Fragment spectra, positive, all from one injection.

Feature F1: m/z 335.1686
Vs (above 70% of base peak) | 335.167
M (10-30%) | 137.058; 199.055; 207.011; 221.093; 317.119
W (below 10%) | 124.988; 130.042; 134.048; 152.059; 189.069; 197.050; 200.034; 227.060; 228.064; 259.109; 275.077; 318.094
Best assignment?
Tentative composition C13H28NaO8+. Another ion of the same compound would help confirm this. Retention time: 81 s.

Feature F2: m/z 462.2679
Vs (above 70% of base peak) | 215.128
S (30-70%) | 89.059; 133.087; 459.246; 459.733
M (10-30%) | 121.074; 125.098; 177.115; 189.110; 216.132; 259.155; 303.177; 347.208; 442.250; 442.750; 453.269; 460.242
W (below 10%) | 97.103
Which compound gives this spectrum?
No confident match or formula. Retention time: 230 s.

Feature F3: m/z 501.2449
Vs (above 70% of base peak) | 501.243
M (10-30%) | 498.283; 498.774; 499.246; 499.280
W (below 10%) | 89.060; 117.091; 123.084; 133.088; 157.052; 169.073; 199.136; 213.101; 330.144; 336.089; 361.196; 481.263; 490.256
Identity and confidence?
By mass alone: 117.091 C6H13O2+, 89.060 C4H9O2+. Retention time: 253 s.

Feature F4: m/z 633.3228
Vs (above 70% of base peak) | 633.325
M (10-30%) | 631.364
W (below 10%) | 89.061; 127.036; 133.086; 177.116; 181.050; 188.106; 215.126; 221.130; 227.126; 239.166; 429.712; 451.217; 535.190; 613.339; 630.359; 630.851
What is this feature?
Unknown. Retention time: 260 s.

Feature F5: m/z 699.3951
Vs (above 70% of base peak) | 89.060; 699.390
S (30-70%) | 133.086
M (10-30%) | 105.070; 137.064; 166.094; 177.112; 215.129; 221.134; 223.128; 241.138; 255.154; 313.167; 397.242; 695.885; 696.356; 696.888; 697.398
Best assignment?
By mass alone: 105.070 C8H9+, 89.060 C4H9O2+. Retention time: 263 s.

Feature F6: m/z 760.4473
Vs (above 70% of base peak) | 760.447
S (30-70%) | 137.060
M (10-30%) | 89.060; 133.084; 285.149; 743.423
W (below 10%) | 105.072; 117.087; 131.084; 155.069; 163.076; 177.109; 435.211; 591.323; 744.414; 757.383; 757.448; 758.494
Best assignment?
By mass alone: 137.060 C8H9O2+, 89.060 C4H9O2+. Retention time: 264 s.

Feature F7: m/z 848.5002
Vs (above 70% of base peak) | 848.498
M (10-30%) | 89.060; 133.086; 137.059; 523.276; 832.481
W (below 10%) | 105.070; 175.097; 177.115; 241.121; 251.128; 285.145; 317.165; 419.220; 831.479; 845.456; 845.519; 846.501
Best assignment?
By mass alone: 105.070 C8H9+, 89.060 C4H9O2+. Retention time: 266 s.

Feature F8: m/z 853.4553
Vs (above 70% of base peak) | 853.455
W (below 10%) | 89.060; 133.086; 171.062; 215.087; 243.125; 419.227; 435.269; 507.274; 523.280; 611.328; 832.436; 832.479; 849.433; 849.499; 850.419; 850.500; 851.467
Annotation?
By mass alone: 89.060 C4H9O2+. Retention time: 267 s.

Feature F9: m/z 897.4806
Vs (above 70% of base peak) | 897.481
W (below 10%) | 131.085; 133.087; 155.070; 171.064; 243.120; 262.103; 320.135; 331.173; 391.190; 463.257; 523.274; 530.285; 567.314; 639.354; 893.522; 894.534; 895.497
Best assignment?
By mass alone: 155.070 C8H11O3+, 131.085 C10H11+. Retention time: 267 s.

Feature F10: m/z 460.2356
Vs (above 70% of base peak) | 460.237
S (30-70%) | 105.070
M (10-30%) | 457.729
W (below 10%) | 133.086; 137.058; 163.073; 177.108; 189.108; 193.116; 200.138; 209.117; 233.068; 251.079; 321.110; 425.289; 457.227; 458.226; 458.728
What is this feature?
By mass alone: 105.070 C8H9+. Retention time: 267 s.

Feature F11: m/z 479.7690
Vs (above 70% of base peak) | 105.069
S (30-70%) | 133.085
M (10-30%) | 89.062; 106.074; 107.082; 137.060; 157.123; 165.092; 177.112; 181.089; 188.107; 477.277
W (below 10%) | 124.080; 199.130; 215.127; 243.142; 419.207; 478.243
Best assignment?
By mass alone: 157.123 C9H17O2+, 105.069 C8H9+. Retention time: 270 s.

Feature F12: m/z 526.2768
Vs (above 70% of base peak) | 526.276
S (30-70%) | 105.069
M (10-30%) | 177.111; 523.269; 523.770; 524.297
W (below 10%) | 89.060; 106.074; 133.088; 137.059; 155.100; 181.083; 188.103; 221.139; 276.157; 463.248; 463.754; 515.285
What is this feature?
By mass alone: 105.069 C8H9+, 89.060 C4H9O2+. Retention time: 270 s.

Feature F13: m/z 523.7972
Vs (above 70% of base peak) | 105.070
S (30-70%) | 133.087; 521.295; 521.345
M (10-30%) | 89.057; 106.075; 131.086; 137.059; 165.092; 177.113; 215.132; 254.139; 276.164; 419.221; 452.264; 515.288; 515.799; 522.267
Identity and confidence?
By mass alone: 131.086 C10H11+, 105.070 C8H9+. Retention time: 270 s.

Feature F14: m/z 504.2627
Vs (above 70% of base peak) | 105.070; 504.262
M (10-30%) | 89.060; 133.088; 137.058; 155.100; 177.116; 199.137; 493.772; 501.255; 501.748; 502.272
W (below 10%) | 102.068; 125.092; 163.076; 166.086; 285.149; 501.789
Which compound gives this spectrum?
By mass alone: 105.070 C8H9+, 89.060 C4H9O2+. Retention time: 270 s.

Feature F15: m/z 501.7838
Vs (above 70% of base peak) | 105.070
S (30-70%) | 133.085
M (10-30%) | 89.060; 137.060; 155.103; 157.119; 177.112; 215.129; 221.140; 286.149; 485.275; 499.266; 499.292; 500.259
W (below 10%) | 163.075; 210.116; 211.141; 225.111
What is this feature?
By mass alone: 137.060 C8H9O2+, 105.070 C8H9+, 89.060 C4H9O2+. Retention time: 271 s.

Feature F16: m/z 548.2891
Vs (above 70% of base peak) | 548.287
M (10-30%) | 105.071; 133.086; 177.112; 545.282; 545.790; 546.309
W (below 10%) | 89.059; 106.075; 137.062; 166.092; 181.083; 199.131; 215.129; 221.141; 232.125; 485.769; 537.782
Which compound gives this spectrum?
By mass alone: 89.059 C4H9O2+. Retention time: 271 s.

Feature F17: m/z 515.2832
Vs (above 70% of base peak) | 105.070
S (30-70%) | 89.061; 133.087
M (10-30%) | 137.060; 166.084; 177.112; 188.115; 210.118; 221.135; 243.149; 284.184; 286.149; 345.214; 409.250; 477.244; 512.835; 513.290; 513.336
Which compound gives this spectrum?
By mass alone: 137.060 C8H9O2+, 105.070 C8H9+. Retention time: 271 s.

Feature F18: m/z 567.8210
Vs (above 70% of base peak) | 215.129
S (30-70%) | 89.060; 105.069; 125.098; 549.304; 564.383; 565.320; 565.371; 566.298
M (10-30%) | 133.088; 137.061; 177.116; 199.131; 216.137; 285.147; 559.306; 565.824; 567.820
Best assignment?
By mass alone: 105.069 C8H9+, 89.060 C4H9O2+. Retention time: 273 s.

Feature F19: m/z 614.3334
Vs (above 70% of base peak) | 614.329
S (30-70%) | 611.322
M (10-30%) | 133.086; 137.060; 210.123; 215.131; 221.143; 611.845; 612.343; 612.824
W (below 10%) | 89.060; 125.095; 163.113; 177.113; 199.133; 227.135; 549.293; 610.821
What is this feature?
By mass alone: 89.060 C4H9O2+. Retention time: 274 s.

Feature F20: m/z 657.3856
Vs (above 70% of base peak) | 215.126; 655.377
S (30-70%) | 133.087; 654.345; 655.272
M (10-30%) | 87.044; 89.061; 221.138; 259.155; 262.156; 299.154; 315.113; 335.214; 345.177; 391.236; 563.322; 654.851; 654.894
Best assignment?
By mass alone: 87.044 C4H7O2+. Retention time: 279 s.

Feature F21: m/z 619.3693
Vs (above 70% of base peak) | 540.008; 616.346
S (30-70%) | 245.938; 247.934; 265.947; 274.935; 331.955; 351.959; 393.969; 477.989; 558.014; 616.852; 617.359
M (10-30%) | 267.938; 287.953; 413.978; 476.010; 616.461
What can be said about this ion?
Not annotated. Retention time: 289 s.

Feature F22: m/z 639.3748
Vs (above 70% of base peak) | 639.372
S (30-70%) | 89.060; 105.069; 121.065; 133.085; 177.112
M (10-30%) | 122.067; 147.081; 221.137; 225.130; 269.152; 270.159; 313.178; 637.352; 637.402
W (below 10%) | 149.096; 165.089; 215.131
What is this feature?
By mass alone: 149.096 C10H13O+, 121.065 C8H9O+, 105.069 C8H9+, 89.060 C4H9O2+. Retention time: 307 s.

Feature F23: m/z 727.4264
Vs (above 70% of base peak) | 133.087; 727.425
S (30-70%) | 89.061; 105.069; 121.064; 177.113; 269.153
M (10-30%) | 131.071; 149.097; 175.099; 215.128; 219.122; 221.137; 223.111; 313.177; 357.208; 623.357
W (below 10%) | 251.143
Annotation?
No confident match or formula. Retention time: 309 s.

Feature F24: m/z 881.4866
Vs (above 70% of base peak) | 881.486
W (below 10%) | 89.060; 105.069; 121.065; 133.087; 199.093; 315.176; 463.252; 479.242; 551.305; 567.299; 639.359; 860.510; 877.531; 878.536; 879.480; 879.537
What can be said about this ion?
By mass alone: 121.065 C8H9O+, 105.069 C8H9+, 89.060 C4H9O2+. Retention time: 309 s.

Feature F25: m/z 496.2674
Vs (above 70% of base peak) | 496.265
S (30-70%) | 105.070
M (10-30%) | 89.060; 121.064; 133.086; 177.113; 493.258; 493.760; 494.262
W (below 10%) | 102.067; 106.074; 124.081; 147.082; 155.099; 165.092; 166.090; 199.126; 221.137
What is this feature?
By mass alone: 121.064 C8H9O+, 105.070 C8H9+, 89.060 C4H9O2+. Retention time: 310 s.
